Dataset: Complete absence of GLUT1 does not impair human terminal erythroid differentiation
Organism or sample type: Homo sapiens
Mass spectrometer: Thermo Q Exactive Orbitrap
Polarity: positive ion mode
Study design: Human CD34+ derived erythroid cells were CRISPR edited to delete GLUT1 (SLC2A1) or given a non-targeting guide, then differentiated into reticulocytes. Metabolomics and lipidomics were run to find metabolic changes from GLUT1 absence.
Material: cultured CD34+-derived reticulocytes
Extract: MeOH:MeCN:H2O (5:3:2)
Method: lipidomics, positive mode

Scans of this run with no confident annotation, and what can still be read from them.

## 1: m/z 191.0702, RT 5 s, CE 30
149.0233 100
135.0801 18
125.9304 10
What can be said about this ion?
Tentative composition C11H11O3+. The spectrum may be mixed.
Peak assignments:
- 135.0801 C9H11O+ loss of C2O2
- 149.0233 C8H5O3+ loss of C3H6

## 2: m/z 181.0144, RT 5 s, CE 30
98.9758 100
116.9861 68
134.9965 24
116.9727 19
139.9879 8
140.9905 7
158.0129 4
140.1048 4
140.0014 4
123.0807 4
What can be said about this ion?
Reads as inorganic or metal-containing ion. The spectrum may be mixed.

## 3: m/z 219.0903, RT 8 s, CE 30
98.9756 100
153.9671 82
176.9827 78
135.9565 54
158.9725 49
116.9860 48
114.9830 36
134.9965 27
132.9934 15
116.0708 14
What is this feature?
Reads as inorganic or metal-containing ion. The spectrum may be mixed.

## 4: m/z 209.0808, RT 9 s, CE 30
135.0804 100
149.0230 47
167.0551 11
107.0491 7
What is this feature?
C11H13O4+; most likely C11H12O4 as [M+H]+. No structure assigned. The spectrum may be mixed.
Peak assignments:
- 107.0491 C7H7O+
- 135.0804 C9H11O+ loss of C2H2O3
- 149.0230 C8H5O3+ loss of C3H8O

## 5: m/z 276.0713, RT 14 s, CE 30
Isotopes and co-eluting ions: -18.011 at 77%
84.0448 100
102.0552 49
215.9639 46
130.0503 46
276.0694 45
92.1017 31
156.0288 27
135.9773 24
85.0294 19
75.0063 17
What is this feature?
No confident formula. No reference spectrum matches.

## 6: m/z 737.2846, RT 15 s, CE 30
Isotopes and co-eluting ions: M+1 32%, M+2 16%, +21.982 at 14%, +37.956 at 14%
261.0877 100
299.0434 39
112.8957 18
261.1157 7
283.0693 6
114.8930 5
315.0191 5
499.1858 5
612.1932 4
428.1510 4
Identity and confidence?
Tentative formulas, best first: C26H50N4O18P+ (74% of fragment height). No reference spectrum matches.

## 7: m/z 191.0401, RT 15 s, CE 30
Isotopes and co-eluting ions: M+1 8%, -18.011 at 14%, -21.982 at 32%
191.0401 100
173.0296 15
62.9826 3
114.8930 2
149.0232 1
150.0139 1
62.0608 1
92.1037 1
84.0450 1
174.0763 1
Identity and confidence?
Precursor loses H2O to 173.0296. No confident formula. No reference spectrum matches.

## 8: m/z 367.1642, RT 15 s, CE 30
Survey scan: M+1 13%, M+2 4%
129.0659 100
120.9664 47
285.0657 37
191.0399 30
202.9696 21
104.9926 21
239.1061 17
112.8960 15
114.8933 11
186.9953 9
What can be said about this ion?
No confident formula. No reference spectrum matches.

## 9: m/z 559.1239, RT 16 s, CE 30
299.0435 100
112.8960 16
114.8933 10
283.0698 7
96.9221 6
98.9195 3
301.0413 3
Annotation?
Tentative formulas, best first: C28H25ClN2NaO7+ (50% of fragment height). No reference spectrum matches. The spectrum may be mixed.

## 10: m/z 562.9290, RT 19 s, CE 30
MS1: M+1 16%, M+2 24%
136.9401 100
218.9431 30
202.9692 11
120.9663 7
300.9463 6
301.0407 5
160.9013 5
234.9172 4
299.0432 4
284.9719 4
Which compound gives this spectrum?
Reads as inorganic or metal-containing ion.

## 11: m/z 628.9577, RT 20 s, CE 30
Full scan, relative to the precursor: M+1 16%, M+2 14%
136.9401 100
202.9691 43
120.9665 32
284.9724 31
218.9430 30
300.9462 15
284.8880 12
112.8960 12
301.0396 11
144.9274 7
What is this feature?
Reads as inorganic or metal-containing ion.

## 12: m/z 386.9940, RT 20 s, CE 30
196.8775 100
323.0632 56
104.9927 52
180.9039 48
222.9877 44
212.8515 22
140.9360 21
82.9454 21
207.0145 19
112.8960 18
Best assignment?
Reads as inorganic or metal-containing ion. The spectrum may be mixed.

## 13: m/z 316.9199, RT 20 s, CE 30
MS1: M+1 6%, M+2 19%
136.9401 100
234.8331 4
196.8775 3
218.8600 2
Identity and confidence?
Reads as inorganic or metal-containing ion.

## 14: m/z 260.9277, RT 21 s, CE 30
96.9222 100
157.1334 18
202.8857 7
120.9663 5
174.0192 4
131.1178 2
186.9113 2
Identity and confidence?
Reads as inorganic or metal-containing ion. The spectrum may be mixed.

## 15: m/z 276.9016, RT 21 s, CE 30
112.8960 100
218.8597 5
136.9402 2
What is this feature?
Probably not a sample metabolite as such: salt cluster ion, C4H6O4ClNa2K2+. The spectrum may be mixed.

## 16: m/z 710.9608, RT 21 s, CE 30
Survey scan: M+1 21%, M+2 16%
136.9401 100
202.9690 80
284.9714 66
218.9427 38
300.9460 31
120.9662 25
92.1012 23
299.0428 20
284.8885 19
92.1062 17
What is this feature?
Probably not a sample metabolite as such: salt cluster ion, C14H24O18PNa7K+.

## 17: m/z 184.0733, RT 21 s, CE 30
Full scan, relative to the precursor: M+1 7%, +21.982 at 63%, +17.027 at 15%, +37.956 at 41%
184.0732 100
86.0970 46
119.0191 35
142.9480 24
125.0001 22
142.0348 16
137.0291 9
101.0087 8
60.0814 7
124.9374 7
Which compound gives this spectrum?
The ion is C5H15NO4P+.

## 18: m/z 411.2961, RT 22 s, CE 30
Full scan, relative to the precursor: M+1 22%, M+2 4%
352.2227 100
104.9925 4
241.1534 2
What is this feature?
Precursor loses C3H9N to 352.2227. Tentative formulas, best first: C21H39N4O4+ (60% of fragment height). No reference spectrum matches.

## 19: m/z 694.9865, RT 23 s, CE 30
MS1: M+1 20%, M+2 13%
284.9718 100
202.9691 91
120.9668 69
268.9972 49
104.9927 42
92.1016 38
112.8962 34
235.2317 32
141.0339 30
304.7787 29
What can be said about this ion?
Reads as inorganic or metal-containing ion. A better scan would help confirm this.

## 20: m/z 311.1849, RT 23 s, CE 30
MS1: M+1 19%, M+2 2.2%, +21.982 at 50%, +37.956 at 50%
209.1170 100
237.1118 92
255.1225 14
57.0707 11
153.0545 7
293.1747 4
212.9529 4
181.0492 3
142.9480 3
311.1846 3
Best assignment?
C17H27O5+; most likely C17H26O5 as [M+H]+. No structure assigned.
Peak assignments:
- 57.0707 C4H9+
- 153.0545 C8H9O3+
- 209.1170 C12H17O3+
- 237.1118 C13H17O4+ loss of C4H10O
- 255.1225 C13H19O5+ loss of C4H8
- 311.1846 C17H27O5+ precursor

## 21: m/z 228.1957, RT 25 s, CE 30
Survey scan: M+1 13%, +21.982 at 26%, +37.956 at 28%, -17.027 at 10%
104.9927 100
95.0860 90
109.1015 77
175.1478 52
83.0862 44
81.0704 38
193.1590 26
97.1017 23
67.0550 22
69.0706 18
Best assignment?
The ion is C13H26NO2+. Likely class: Fatty Acyls.
Peak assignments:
- 67.0550 C5H7+
- 69.0706 C5H9+
- 81.0704 C6H9+
- 83.0862 C6H11+
- 95.0860 C7H11+
- 97.1017 C7H13+
- 109.1015 C8H13+
- 175.1478 C13H19+ loss of 2 H2O + NH3
- 193.1590 C13H21O+ loss of H2O + NH3

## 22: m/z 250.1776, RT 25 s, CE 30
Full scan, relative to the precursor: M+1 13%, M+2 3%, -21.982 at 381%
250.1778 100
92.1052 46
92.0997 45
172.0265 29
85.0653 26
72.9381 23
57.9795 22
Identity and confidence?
The ion is C13H25NNaO2+. Another ion of the same compound would help confirm this. Much of the strong signal is not assigned to this ion.

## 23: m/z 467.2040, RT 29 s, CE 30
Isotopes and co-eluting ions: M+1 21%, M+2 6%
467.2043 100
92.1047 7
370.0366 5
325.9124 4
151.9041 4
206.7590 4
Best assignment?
Tentative composition C22H36KO8+. Another ion of the same compound would help confirm this.

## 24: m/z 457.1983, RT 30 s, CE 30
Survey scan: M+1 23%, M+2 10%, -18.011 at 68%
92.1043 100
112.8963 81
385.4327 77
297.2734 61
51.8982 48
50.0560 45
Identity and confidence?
Tentative composition C24H34KO6+. Another ion of the same compound would help confirm this. Much of the strong signal is not assigned to this ion.

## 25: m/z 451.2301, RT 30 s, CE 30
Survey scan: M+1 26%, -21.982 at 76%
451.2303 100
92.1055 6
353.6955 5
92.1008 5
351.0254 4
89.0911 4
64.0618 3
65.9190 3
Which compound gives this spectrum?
The ion is C22H36NaO8+. Another ion of the same compound would help confirm this.

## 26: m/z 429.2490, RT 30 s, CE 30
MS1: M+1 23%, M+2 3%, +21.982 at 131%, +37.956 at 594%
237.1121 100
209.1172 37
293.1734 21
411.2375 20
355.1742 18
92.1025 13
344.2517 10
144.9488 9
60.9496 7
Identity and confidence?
Tentative formulas, best first: C22H37O8+ (49% of fragment height); C23H33N4O4+ (49% of fragment height). If right, neutral C22H36O8, [M+H]+. Assuming C22H37O8+: fragment formulas: 411.2375 C22H35O7+, 237.1121 C13H17O4+, 209.1172 C12H17O3+. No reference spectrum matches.

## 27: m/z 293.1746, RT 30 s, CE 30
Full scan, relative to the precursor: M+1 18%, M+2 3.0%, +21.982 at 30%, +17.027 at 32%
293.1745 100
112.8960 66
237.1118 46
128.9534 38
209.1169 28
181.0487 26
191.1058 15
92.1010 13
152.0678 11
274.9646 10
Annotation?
Tentative composition C17H25O4+. Another ion of the same compound would help confirm this.

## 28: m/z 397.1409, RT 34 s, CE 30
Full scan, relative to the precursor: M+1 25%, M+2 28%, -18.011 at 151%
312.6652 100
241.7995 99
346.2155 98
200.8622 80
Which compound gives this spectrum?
Tentative composition C21H26KO5+. Much of the strong signal is not assigned to this ion.

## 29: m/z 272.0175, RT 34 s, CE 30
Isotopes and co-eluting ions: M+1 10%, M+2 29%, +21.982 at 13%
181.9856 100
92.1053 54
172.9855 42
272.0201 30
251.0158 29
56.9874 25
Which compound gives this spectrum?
Reads as inorganic or metal-containing ion.

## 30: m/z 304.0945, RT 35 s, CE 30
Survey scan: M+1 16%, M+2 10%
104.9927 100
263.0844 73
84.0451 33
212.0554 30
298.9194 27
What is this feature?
The ion is C14H19KNO4+. Another ion of the same compound would help confirm this. Much of the strong signal is not assigned to this ion.

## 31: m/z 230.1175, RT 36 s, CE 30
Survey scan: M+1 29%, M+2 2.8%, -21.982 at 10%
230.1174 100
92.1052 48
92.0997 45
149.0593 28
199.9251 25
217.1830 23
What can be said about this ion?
The ion is C14H16NO2+. Another ion of the same compound would help confirm this.

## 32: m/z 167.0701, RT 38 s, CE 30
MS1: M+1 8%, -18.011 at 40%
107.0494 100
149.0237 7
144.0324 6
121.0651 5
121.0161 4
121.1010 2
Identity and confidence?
[M+H]+ of C9H10O3; best candidate, uncertain: 3-(4-hydroxyphenyl)propionic acid, O=C(O)CCc1ccc(O)cc1.
Chance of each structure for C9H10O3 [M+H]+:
- 3-(4-hydroxyphenyl)propionic acid, O=C(O)CCc1ccc(O)cc1 0.52
- methyl 4-hydroxyphenylacetate, COC(=O)Cc1ccc(O)cc1 0.09
- not listed 0.39
Peak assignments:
- 107.0494 C7H7O+ loss of C2H4O2
- 121.0651 C8H9O+ loss of CH2O2

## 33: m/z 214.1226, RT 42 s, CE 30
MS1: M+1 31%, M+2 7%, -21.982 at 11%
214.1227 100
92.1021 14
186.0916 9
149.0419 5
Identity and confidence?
Tentative composition C14H16NO+.

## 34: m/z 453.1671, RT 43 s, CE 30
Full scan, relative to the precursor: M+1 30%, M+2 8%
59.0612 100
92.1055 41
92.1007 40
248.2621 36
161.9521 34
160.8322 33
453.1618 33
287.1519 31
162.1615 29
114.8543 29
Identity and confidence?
Tentative composition C24H30KO6+. Another ion of the same compound would help confirm this. Much of the strong signal is not assigned to this ion.
